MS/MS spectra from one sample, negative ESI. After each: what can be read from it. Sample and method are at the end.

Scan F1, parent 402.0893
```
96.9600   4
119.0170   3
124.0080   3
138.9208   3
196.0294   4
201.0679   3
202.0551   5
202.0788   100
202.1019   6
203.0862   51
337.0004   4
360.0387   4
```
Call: Tentative formulas, best first: C16H21ClN3O5S- (score 0.19, explains 84%). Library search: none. Retention time: 4.5 min. CE 30.

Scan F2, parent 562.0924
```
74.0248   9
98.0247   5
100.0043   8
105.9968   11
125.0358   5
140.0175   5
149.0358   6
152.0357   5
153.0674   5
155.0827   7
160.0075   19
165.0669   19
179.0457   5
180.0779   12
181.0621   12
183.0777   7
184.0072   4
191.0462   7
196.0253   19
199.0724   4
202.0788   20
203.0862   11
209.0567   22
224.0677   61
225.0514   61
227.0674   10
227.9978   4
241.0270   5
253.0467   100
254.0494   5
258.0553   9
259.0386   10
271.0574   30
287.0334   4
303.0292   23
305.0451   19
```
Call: Tentative formulas, best first: C16H25N3O17P- (score 0.16, explains 96%). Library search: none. Retention time: 4.5 min. CE 30.

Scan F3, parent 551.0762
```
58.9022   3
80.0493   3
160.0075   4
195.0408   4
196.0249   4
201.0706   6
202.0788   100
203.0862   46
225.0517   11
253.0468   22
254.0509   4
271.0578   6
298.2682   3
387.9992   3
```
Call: Ion formula probably C18H24ClN6O8S2-. This ion alone may not settle the call. Retention time: 4.5 min. CE 30.

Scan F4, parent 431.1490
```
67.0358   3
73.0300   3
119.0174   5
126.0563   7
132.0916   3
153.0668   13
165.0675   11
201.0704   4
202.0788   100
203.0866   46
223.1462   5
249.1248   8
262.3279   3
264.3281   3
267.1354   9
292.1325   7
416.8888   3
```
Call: Tentative formulas, best first: C18H27N2O8S- (score 0.39, explains 80%). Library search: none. Retention time: 4.5 min. CE 30.

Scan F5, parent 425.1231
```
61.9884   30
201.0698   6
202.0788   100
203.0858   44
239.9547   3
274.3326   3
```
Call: Tentative formulas, best first: C15H25N2O10S- (score 0.15, explains 88%). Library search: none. Retention time: 4.5 min. CE 30.

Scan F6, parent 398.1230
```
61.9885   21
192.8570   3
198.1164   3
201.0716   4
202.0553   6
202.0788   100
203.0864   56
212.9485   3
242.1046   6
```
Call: No confident formula. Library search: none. The spectrum may be mixed. Retention time: 4.5 min. CE 30.

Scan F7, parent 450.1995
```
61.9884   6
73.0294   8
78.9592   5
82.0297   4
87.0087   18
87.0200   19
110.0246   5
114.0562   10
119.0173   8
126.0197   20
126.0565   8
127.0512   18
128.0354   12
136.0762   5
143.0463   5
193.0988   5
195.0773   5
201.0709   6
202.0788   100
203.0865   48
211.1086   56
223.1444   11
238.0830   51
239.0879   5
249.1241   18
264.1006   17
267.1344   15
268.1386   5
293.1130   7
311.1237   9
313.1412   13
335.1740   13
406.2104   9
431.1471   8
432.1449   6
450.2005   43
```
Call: No confident formula. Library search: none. Retention time: 4.5 min. CE 30.

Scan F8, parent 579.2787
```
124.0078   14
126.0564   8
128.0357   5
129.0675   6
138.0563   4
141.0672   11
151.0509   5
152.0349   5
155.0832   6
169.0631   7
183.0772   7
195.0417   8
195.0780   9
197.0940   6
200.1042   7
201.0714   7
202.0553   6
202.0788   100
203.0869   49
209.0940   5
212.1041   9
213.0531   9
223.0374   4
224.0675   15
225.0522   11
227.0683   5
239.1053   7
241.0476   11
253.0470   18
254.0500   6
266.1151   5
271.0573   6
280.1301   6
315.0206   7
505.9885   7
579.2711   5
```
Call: No confident formula. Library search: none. Retention time: 4.5 min. CE 30.

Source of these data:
MS platform: Thermo Orbitrap Exploris 120
Sample metadata: run type: pooled QC; chromatography: HILIC; ACQUITY UPLC BEH Amide (150 x 2.1 mm, 1.7 μm); material: Tumor cells
Data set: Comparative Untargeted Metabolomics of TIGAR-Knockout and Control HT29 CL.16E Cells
